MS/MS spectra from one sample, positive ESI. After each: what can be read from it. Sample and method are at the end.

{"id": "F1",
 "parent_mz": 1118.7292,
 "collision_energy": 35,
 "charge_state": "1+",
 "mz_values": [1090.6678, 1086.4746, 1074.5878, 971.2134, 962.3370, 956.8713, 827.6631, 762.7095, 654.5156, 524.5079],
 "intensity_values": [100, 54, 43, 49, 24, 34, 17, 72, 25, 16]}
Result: Ion formula probably C60H96N9O11+. Another ion of the same compound would help confirm this. Much of the strong signal is not assigned to this ion. RT 42.6 min.

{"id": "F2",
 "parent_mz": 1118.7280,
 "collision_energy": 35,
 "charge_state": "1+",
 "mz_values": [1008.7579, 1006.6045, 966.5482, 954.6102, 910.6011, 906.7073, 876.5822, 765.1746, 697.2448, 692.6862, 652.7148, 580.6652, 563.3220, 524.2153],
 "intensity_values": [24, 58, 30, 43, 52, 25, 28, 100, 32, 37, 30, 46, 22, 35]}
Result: Ion formula probably C60H96N9O11+. Another ion of the same compound would help confirm this. RT 43.0 min.

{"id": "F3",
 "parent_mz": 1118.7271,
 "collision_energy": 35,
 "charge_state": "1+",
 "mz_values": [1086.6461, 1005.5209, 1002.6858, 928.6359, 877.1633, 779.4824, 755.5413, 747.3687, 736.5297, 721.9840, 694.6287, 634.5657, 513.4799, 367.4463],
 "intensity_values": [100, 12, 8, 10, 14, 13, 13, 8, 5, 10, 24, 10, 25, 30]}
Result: Ion formula probably C60H96N9O11+. Another ion of the same compound would help confirm this. Much of the strong signal is not assigned to this ion. RT 42.6 min.

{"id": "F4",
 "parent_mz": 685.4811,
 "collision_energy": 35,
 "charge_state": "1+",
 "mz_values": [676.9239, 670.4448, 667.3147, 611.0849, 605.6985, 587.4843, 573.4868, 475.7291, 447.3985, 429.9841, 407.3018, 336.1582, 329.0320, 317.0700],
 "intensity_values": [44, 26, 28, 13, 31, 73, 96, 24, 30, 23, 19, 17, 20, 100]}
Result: Ion formula probably C38H70O8P+. This scan alone may not settle the call. RT 42.7 min.

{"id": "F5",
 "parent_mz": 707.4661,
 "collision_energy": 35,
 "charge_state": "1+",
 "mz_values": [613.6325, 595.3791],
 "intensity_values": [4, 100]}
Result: Tentatively the lipid PA 35:3 (C38H69O8P, [M+Na]+). Another ion of the same compound would help confirm this. Estimated probability 0.63. RT 42.8 min.

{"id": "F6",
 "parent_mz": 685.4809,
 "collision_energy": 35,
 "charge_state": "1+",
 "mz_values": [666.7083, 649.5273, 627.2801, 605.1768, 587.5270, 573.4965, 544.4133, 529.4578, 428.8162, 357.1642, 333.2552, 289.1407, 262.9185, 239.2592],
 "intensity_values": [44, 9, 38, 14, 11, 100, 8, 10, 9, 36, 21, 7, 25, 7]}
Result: Ion formula probably C38H70O8P+. This scan alone may not settle the call. RT 42.8 min.

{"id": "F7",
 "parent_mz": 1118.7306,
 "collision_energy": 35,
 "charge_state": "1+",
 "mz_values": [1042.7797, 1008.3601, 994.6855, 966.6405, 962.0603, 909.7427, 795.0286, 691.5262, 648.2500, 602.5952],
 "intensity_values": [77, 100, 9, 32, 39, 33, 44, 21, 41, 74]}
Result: Ion formula probably C60H96N9O11+. Another ion of the same compound would help confirm this. Much of the strong signal is not assigned to this ion. RT 43.0 min.

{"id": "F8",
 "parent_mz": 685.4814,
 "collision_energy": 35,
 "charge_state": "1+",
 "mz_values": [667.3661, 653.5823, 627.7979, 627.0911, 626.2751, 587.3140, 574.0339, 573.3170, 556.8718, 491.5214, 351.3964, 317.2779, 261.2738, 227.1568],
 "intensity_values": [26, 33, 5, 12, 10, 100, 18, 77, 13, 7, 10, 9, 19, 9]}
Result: Ion formula probably C38H70O8P+. This scan alone may not settle the call. Much of the strong signal is not assigned to this ion. RT 42.7 min.

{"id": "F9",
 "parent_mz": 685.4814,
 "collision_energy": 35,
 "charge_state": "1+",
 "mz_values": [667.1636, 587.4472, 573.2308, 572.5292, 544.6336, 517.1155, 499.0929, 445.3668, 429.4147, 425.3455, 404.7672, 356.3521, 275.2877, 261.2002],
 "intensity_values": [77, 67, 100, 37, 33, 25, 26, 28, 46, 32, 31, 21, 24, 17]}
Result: Ion formula probably C38H70O8P+. This scan alone may not settle the call. Much of the strong signal is not assigned to this ion. RT 42.6 min.

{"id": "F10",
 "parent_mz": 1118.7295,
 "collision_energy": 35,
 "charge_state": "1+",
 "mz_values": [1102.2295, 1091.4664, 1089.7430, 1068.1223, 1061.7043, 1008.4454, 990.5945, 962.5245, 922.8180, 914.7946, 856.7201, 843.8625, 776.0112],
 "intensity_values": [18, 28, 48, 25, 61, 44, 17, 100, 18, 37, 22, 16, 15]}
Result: Ion formula probably C60H96N9O11+. Another ion of the same compound would help confirm this. Much of the strong signal is not assigned to this ion. RT 42.7 min.

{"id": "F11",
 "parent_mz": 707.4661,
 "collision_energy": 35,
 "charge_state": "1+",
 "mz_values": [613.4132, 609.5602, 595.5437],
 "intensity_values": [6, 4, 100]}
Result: Ion formula probably C38H69NaO8P+. Another ion of the same compound would help confirm this. Much of the strong signal is not assigned to this ion. RT 42.7 min.

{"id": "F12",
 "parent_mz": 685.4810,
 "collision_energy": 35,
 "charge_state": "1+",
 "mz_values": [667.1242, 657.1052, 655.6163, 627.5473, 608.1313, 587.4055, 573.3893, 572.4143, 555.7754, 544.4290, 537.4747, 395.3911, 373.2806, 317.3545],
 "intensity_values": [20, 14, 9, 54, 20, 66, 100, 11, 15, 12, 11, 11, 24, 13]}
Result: Ion formula probably C38H70O8P+. This scan alone may not settle the call. Estimated probability 0.73. RT 42.9 min.

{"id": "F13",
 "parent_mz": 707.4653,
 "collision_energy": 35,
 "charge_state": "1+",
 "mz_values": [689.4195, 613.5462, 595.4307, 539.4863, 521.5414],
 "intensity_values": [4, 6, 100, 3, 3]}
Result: Ion formula probably C38H69NaO8P+. Another ion of the same compound would help confirm this. Estimated probability 0.51. RT 42.9 min.

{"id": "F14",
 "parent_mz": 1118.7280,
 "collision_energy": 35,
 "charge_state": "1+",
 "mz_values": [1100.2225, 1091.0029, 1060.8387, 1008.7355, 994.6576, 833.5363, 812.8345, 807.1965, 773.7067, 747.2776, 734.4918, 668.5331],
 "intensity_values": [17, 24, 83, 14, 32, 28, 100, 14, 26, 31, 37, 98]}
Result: Ion formula probably C60H96N9O11+. Another ion of the same compound would help confirm this. Much of the strong signal is not assigned to this ion. RT 42.7 min.

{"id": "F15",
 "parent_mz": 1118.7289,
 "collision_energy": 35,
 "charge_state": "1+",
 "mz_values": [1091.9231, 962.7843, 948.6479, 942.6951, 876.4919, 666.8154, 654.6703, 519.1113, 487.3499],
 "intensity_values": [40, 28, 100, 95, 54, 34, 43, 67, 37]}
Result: Ion formula probably C60H96N9O11+. Another ion of the same compound would help confirm this. Estimated probability 0.83. RT 42.9 min.

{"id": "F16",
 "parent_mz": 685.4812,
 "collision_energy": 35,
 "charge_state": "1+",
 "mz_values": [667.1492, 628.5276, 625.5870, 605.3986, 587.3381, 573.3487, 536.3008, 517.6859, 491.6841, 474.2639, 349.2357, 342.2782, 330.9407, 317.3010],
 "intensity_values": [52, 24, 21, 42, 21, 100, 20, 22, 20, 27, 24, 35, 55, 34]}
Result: Ion formula probably C38H70O8P+. This scan alone may not settle the call. Much of the strong signal is not assigned to this ion. RT 42.8 min.

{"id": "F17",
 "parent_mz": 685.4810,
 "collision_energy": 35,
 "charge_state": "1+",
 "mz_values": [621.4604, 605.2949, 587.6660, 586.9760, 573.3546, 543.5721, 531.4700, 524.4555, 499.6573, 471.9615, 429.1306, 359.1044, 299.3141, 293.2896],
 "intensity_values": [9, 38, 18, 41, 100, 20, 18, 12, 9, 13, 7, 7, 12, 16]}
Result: Ion formula probably C38H70O8P+. This scan alone may not settle the call. Much of the strong signal is not assigned to this ion. RT 42.7 min.

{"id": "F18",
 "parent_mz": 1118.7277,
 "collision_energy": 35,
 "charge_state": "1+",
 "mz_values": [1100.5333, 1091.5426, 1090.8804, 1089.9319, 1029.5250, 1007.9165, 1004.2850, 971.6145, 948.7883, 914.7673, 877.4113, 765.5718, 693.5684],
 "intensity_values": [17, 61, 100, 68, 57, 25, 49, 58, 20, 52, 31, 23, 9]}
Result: Ion formula probably C60H96N9O11+. Another ion of the same compound would help confirm this. Much of the strong signal is not assigned to this ion. RT 42.9 min.

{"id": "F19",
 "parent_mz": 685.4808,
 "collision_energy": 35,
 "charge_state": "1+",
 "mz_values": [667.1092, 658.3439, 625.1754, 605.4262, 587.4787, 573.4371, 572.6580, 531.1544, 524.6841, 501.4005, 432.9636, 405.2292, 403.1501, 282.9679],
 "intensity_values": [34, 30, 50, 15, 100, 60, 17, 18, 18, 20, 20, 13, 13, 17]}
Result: Ion formula probably C38H70O8P+. This scan alone may not settle the call. Much of the strong signal is not assigned to this ion. RT 42.6 min.

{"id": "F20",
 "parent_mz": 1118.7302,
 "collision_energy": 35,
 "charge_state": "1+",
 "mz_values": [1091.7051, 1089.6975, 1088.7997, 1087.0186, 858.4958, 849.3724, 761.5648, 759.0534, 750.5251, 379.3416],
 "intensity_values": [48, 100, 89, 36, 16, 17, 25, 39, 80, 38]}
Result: Ion formula probably C60H96N9O11+. Another ion of the same compound would help confirm this. Estimated probability 0.67. RT 42.8 min.

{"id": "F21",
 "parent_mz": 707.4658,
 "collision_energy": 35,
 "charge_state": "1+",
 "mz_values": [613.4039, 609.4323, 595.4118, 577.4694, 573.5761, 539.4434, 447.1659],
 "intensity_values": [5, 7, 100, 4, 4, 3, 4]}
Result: Tentatively the lipid PA 35:3 (C38H69O8P, [M+Na]+). Another ion of the same compound would help confirm this. Estimated probability 0.59. RT 42.6 min.

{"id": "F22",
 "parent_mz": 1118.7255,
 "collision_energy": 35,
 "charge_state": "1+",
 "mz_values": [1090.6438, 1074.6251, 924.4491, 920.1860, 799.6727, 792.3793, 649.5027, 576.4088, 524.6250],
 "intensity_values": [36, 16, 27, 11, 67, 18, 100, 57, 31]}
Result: [M+NH4]+ of C60H92N8O11; a weak lead is Aureobasidin A, CCC(C)C1NC(=O)C2CCCN2C(=O)C(Cc2ccccc2)N(C)C(=O)C(Cc2ccccc2)NC(=O)C(C(C)C)N(C)C(=O)C(C(C)CC)OC(=O)C(C(C)(C)O)N(C)C(=O)C(CC(C)C)NC(=O)C(C(C)C)N(C)C1=O or something close to it. Another ion of the same compound would help confirm this. Estimated probability 0.51. RT 43.0 min.

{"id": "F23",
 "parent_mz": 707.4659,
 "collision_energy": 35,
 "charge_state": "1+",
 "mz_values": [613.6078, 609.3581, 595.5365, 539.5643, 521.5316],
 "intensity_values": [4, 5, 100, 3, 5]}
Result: Ion formula probably C38H69NaO8P+. Another ion of the same compound would help confirm this. Much of the strong signal is not assigned to this ion. RT 42.7 min.

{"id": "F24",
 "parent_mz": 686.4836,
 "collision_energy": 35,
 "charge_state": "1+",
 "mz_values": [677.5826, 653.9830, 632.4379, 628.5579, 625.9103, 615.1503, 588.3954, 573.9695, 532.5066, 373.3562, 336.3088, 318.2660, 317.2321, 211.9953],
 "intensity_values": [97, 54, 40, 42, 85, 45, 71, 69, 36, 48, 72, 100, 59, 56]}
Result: Ion formula probably C38H70O8P+. The selected precursor is its M+1 isotope peak. RT 42.8 min.

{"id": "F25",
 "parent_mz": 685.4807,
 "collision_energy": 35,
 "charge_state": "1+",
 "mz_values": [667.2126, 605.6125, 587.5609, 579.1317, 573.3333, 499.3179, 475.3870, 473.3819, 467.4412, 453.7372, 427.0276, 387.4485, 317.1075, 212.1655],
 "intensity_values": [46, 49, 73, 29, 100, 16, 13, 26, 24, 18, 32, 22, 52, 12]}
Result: Ion formula probably C38H70O8P+. This scan alone may not settle the call. Much of the strong signal is not assigned to this ion. RT 42.9 min.

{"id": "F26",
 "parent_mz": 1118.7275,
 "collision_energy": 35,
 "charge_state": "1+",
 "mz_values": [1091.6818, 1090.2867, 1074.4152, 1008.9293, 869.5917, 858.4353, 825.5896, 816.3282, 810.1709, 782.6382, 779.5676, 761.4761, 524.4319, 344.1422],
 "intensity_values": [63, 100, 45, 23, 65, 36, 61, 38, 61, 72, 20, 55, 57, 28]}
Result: Ion formula probably C60H96N9O11+. Another ion of the same compound would help confirm this. Much of the strong signal is not assigned to this ion. RT 42.9 min.

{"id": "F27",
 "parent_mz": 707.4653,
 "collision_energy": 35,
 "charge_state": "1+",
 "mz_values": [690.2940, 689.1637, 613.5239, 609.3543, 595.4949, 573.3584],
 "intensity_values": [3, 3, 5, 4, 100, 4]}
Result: Ion formula probably C38H69NaO8P+. Another ion of the same compound would help confirm this. RT 42.8 min.

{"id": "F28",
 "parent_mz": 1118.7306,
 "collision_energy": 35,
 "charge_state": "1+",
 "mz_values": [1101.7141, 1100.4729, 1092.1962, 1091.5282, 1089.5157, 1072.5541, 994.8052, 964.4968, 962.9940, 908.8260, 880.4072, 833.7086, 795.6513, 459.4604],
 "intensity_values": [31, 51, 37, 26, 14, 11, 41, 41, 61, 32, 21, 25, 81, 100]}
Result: Ion formula probably C60H96N9O11+. Another ion of the same compound would help confirm this. Much of the strong signal is not assigned to this ion. RT 42.8 min.

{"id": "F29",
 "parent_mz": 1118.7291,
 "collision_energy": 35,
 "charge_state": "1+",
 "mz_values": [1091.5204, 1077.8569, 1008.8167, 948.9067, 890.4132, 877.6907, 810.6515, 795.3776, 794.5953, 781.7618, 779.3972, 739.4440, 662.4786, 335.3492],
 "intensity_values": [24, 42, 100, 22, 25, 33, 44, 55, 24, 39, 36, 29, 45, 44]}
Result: Ion formula probably C60H96N9O11+. Another ion of the same compound would help confirm this. Much of the strong signal is not assigned to this ion. RT 42.8 min.

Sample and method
Organism listed for the study: Brassica oleracea var. capitata
Acquired on: LTQ-FT (Thermo Fisher Scientific)
This injection: cultivar: Hatukoi; tissue: leaf; organism: Brassica oleracea var. capitata
Dataset: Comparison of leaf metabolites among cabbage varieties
